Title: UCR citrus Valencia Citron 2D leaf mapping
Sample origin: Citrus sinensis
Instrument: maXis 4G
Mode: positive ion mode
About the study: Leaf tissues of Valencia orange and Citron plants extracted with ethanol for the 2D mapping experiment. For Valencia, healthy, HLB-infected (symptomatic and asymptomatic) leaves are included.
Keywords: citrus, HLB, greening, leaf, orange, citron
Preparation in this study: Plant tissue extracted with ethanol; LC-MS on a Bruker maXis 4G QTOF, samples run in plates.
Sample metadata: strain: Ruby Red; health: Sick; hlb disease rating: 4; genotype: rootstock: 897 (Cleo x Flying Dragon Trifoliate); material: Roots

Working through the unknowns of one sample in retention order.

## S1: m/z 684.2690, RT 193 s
main peaks: m/z 409.2354,445.2620,505.2753,506.2905,527.2631,565.3024 [C28H46NaO10+],569.2776,570.2798,587.2834,588.2869
other peaks: m/z 139.0381 [C7H7O3+],209.1331,251.1450,261.1869,309.1841,381.2422,392.7213,465.2622,543.2943,545.2970,589.2920,596.7830
Interpretation: Ion formula probably C30H47NNaO13S+. This ion alone may not settle the call. Estimated probability 0.53.

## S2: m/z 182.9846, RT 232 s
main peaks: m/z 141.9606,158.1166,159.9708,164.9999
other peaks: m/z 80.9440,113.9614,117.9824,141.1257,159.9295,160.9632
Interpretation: Likely inorganic or metal-containing ion. Estimated probability 0.80.

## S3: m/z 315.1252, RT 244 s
main peaks: m/z 149.0585 [C9H9O2+ from *CCOC(=O)c1ccccc1]
other peaks: m/z 105.0337 [C7H5O+ benzoyl],106.0364,111.0469,195.0088,195.0308,222.9427,224.9476,238.9193,243.0469,254.0610,256.9745,260.0566,268.8731,274.0962,278.7497,284.2488,284.9280,289.1127,292.1041,296.9414,297.1625
Interpretation: [M+H]+ of C18H18O5, probably Diethylene glycol dibenzoate, O=C(OCCOCCOC(=O)c1ccccc1)c1ccccc1. This scan alone may not settle the call. Estimated probability 0.75.
Structure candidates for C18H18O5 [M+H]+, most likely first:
  Diethylene glycol dibenzoate, O=C(OCCOCCOC(=O)c1ccccc1)c1ccccc1: 0.75
  not listed: 0.25

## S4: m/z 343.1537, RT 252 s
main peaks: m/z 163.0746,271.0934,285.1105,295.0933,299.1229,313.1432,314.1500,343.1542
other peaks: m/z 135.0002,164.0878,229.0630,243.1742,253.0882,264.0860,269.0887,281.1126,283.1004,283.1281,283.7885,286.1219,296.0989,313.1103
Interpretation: Ion formula probably C20H23O5+.

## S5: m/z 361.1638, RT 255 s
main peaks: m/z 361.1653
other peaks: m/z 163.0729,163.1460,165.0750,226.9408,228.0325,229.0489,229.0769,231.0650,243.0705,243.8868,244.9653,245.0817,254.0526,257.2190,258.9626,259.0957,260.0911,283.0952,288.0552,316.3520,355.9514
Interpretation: Ion formula probably C20H25O6+.

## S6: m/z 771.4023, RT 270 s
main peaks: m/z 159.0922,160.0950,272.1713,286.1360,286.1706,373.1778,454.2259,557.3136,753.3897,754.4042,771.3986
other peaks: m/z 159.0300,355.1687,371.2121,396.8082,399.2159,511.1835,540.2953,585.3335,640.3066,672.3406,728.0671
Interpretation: Precursor loses H2O to 753.3897.

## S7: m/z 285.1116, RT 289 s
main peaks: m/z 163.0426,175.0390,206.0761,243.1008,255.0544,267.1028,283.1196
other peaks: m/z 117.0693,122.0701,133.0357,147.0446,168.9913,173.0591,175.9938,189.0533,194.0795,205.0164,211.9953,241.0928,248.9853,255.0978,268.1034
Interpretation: Precursor loses C2H2O to 243.1008.

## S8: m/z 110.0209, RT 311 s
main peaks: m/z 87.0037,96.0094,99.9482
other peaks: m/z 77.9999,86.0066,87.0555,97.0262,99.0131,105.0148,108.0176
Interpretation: Probably not a sample metabolite as such: magnesium adduct ion, MgC2H4N3O+. This scan alone may not settle the call. Estimated probability 0.90.

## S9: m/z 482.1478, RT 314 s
main peaks: m/z 244.0608 [C13H10NO4+],272.0557 [C14H10NO5+],273.0582
other peaks: m/z 185.8609,201.0439,207.0643 [C11H11O4+],219.0363,229.0362,231.0456,245.0618,275.0703,318.9333,322.1486,387.1129,388.8071,401.3179,405.1239,437.8446,438.2271,440.8246,464.1292 [C25H22NO8+ (loss of H2O)],465.1504
Interpretation: C25H24NO9+; most likely C25H23NO9 as [M+H]+. No structure assigned. Estimated probability 0.89.

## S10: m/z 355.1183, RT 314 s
main peaks: m/z 193.0475,202.0271,217.0509 [C12H9O4+],218.0462,235.0595 [C12H11O5+],337.1058 [C20H17O5+ (loss of H2O)],338.1047,355.1140 [C20H19O6+ precursor]
other peaks: m/z 141.0241,173.0556,184.8935,194.0553,211.0582 [C10H11O5+],217.1701,236.0628,275.0524 [C14H11O6+ (loss of C6H8)],275.0810,286.9510,309.1778,311.0092,331.0252,349.0647
Interpretation: Ion formula probably C20H19O6+. This scan alone may not settle the call. Estimated probability 0.84.
Structure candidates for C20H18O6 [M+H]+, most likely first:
  CCOc1cc(C=C2C(=O)OC(C)(c3ccccc3)OC2=O)ccc1O: 0.07
  CC(=CCc1c(O)ccc2c1OC(c1ccc(O)cc1)CC2=O)C(=O)O: 0.03
  not listed: 0.90

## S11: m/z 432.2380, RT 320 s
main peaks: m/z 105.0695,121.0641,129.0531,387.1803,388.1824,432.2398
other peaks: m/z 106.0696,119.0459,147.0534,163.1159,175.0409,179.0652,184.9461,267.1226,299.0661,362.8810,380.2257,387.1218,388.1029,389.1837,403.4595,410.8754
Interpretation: Precursor loses C2H7N to 387.1803.

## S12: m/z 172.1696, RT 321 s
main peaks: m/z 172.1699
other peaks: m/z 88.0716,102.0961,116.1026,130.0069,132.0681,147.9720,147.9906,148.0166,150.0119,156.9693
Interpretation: Ion formula probably C10H22NO+. This scan alone may not settle the call.

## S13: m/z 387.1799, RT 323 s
main peaks: m/z 105.0694 [C8H9+],121.0640 [C8H9O+],147.0649 [C6H11O4+],213.0529 [C13H9O3+],274.0555
other peaks: m/z 106.0718,119.0486 [C8H7O+],185.0568,214.0619,228.0759,229.0880,248.0556,250.0608,255.0872 [C12H15O6+],259.0022,267.1212,269.0630,370.0818,373.1045,374.1222,379.0915,387.1816 [C22H27O6+ precursor]
Interpretation: C22H27O6+; most likely C22H26O6 as [M+H]+. No structure assigned. Estimated probability 0.75.
Structure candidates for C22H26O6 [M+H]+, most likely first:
  Cc1ccc(C2OC3COC(c4ccc(C)cc4)OC3C(C(O)CO)O2)cc1: 0.44
  Cc1ccc(C2OC3COC(c4ccccc4C)OC3C(C(O)CO)O2)cc1: 0.08
  Cc1cccc(C2OC3COC(c4cccc(C)c4)OC3C(C(O)CO)O2)c1: 0.06
  Cc1ccccc1C1OC2COC(c3ccccc3C)OC2C(C(O)CO)O1: 0.04
  not listed: 0.38

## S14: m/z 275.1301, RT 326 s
main peaks: m/z 213.0577,229.0847 [C14H13O3+ (loss of C2H6O)],230.0882
other peaks: m/z 106.0722,106.0869,168.0541,175.0366,185.0593 [C12H9O2+ (loss of C4H10O2)],187.0350,187.1105,203.0963,211.0743 [C14H11O2+ (loss of C2H8O2)],214.0555,214.1030,224.0685,227.0681 [C14H11O3+ (loss of C2H8O)],232.9294,250.9401,253.1471,257.0638,263.1765,266.0721
Interpretation: C16H19O4+; most likely C16H18O4 as [M+H]+. No structure assigned. This scan alone may not settle the call. Estimated probability 0.87.

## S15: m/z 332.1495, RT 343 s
main peaks: m/z 149.0584 [C9H9O2+],330.1423
other peaks: m/z 105.0323 [C7H5O+],149.0312,150.0640,169.0976,175.0276,176.9601,200.0415,214.0553,221.1603,229.0883,230.0545,236.8688,259.0615 [C14H11O5+ (loss of C4H11N)],272.0986,273.9408,284.8797,287.9833,299.0595,299.1117,315.1251 [C18H19O5+ (loss of NH3)]
Interpretation: Ion formula probably C18H22NO5+. Estimated probability 0.63.

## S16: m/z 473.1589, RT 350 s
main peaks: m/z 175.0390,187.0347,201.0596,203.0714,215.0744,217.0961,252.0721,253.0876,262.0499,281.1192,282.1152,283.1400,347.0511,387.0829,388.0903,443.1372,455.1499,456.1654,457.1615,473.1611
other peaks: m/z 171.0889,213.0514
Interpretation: Precursor loses H2O to 455.1499. Ranked ion formulas (unconfirmed): C20H29N2O9S+ (score 0.09, explains 96%).

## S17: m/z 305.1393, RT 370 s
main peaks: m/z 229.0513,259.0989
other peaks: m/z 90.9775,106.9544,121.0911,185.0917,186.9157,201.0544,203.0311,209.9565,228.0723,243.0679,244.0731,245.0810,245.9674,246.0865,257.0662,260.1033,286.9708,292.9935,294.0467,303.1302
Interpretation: Ion formula probably C17H21O5+.

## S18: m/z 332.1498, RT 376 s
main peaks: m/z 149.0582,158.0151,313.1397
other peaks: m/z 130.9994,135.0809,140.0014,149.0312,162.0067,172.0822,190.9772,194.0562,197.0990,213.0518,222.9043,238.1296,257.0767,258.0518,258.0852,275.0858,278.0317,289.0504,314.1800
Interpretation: Ion formula probably C18H22NO5+.

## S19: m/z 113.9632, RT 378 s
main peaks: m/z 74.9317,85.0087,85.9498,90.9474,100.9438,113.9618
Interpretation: Likely inorganic or metal-containing ion. Estimated probability 0.80.

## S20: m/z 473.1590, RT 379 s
main peaks: m/z 175.0399 [C10H7O3+],347.0538 [C20H11O6+],387.0876 [C23H15O6+ (loss of C5H10O)],388.0892,455.1490 [C28H23O6+ (loss of H2O)]
other peaks: m/z 189.0570,199.0397 [C12H7O3+],201.0511,203.0707,213.0548 [C13H9O3+],229.0866 [C14H13O3+],253.0816,255.0969,265.0853 [C17H13O3+],267.0987,281.1177 [C18H17O3+],283.1288,293.1144,388.0481,389.0894,456.1479,473.1654
Interpretation: C28H25O7+; most likely C28H24O7 as [M+H]+. No structure assigned. Likely class: Coumarins and derivatives. Estimated probability 0.90.
Structure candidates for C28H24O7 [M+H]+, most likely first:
  CC1=CC2c3c(ccc4ccc(=O)oc34)OC(C(O)c3c(O)ccc4ccc(=O)oc34)C2(C)CC1: 0.10
  not listed: 0.90

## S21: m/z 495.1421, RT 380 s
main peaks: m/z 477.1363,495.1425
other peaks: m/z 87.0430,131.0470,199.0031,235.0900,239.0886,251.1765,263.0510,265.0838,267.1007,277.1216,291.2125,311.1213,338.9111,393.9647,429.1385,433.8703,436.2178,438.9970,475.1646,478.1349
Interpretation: Composition C28H24NaO7+; not identified further. This ion alone may not settle the call.

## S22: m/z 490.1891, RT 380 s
main peaks: m/z 175.0396 [C10H7O3+],203.0721,245.0824 [C14H13O4+],281.1196,387.0876 [C23H15O6+],455.1507 [C28H23O6+ (loss of H2O + NH3)],473.1590 [C28H25O7+ (loss of NH3)]
other peaks: m/z 112.9530,176.0421,188.0673,189.0547 [C11H9O3+],204.0740,226.0620,241.0849 [C15H13O3+],267.1013 [C17H15O3+],279.0999 [C18H15O3+],347.0484,388.0909,456.1527,470.1708,473.0998,474.1686
Interpretation: Ion formula probably C28H28NO7+. This ion alone may not settle the call. Estimated probability 0.59.
